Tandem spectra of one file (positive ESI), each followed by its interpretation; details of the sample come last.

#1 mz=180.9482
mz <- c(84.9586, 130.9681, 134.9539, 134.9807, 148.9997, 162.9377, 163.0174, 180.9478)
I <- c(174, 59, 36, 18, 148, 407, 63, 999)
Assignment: Reads as inorganic or metal-containing ion. This scan alone may not settle the call. Confidence 0.78. Retention 1142 s.

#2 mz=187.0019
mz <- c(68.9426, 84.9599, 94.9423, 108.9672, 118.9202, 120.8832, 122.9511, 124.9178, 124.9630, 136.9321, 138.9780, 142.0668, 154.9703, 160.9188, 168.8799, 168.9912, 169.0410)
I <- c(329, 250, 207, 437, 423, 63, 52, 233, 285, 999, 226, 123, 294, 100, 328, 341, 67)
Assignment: Reads as inorganic or metal-containing ion. This scan alone may not settle the call. Confidence 0.78. Retention 1148 s.

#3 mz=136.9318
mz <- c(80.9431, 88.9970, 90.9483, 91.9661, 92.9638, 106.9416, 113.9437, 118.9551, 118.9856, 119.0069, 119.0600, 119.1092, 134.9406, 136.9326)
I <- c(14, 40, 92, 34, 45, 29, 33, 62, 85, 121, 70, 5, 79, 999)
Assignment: Reads as inorganic or metal-containing ion. This scan alone may not settle the call. Confidence 0.71. Retention 1134 s.

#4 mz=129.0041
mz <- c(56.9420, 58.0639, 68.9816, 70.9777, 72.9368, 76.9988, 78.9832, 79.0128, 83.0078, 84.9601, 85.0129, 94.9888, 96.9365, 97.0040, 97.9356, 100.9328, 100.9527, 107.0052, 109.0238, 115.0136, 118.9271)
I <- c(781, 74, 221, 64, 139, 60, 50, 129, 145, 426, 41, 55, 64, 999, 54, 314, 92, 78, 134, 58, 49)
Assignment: Reads as inorganic or metal-containing ion. Confidence 0.80. Retention 1139 s.

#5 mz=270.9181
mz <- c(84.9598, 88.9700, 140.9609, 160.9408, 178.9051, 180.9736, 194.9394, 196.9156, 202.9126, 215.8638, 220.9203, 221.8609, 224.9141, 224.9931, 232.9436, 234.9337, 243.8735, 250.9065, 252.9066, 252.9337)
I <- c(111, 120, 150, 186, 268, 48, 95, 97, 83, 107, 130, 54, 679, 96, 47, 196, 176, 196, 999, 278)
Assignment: Reads as inorganic or metal-containing ion. Confidence 0.80. Retention 1149 s.

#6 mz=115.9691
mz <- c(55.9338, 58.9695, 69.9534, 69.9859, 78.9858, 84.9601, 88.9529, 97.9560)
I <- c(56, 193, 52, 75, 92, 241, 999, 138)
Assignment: Reads as inorganic or metal-containing ion. This scan alone may not settle the call. Confidence 0.78. Retention 1153 s.

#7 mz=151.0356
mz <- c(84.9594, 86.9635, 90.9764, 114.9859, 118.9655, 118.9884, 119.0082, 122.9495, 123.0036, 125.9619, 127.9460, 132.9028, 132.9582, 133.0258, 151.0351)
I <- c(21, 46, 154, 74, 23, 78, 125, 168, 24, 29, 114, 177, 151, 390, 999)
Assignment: Mass differences fit H2O to 133.0258, CH4O to 119.0082. No formula scored well. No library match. Retention 1151 s.

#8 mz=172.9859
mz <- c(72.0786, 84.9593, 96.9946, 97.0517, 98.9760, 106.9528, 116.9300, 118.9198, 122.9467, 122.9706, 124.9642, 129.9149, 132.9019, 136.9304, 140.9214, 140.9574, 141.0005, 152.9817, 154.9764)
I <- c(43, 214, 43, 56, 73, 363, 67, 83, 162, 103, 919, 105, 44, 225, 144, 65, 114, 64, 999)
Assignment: Reads as inorganic or metal-containing ion. Confidence 0.80. Retention 1137 s.

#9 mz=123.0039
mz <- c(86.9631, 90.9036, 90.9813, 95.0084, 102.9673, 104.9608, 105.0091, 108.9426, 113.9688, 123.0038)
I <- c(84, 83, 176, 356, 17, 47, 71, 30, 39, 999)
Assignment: Reads as inorganic or metal-containing ion. Confidence 0.80. Retention 1142 s.

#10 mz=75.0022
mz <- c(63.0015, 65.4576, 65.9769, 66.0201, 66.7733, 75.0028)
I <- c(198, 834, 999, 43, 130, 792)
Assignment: Reads as inorganic or metal-containing ion. This scan alone may not settle the call. Confidence 0.77. Retention 1139 s.

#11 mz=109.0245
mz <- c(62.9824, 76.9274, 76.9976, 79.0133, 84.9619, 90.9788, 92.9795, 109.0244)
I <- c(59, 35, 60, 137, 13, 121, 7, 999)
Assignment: Mass differences fit CH2O to 79.0133, CH4O to 76.9976, C2H6O to 62.9824. No formula scored well. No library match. Retention 1155 s.

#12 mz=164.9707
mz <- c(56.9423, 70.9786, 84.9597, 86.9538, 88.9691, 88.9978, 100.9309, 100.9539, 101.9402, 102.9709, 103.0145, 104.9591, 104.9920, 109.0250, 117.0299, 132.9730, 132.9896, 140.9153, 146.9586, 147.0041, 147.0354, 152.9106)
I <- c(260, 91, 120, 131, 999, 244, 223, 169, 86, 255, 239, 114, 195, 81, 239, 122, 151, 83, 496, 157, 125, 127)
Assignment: Reads as inorganic or metal-containing ion. This scan alone may not settle the call. Confidence 0.78. Retention 1141 s.

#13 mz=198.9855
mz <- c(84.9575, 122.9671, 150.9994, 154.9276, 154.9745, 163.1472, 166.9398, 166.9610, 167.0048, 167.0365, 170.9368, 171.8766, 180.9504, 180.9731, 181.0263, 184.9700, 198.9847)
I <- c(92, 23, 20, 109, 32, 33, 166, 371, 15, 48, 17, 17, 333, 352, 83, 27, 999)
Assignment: Reads as inorganic or metal-containing ion. Confidence 0.80. Retention 1153 s.

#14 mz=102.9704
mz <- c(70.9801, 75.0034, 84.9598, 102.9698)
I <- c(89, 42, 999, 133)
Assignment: Reads as inorganic or metal-containing ion. Confidence 0.80. Retention 1137 s.

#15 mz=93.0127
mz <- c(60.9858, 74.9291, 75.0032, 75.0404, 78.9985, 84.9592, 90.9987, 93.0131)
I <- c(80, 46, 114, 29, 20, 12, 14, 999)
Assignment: Mass differences fit H2O to 75.0032, CH4O to 60.9858. No formula scored well. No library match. Retention 1154 s.

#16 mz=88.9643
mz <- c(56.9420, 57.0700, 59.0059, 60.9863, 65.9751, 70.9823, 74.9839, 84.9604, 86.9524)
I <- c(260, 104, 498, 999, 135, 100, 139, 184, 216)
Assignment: Reads as inorganic or metal-containing ion. This scan alone may not settle the call. Confidence 0.76. Retention 1138 s.

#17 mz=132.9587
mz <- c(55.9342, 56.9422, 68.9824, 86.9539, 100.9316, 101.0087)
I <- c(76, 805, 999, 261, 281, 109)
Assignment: Reads as inorganic or metal-containing ion. Confidence 0.80. Retention 1140 s.

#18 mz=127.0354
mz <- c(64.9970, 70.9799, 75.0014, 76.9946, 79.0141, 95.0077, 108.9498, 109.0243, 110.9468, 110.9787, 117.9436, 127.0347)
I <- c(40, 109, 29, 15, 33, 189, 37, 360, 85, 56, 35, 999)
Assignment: Reads as magnesium adduct ion (MgC3H7N2O2+). This scan alone may not settle the call. Confidence 0.69. Retention 1149 s.

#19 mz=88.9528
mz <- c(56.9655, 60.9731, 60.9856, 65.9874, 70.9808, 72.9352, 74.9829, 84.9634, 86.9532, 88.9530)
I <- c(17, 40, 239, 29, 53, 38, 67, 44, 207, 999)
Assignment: Reads as inorganic or metal-containing ion. Confidence 0.80. Retention 1145 s.

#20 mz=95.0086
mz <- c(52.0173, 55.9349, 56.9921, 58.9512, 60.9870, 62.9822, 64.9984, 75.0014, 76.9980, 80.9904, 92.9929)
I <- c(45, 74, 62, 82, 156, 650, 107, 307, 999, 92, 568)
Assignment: Mass differences fit H2O to 76.9980, HF to 75.0014, CH2O to 64.9984, CH4O to 62.9822. No formula scored well. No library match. Retention 1146 s.

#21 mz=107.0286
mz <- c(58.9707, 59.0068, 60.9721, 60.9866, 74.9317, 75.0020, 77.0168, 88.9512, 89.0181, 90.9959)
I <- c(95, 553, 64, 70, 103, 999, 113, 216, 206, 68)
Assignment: Mass differences fit H2O to 89.0181, CH2O to 77.0168, CH4O to 75.0020. No formula scored well. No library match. Retention 1149 s.

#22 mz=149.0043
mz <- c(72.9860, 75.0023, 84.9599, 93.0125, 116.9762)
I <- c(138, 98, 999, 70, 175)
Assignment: Reads as inorganic or metal-containing ion. Confidence 0.80. Retention 1150 s.

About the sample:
Species: Mus musculus
MS platform: 6545 Q-TOF LC/MS
Extract: chloroform-methanol-water (1:3:1)
Health: ARDS
Material: bronchoalveolar lavage fluid
Latitude and longitude as deposited: 40.00 N, 83.02 W
Treatment: ARDS, sham treatment
Dataset: Untargeted metabolomics of mice BALF (treatment of ARDS with EVs) (POS mode 1E4 1E3)
Keywords: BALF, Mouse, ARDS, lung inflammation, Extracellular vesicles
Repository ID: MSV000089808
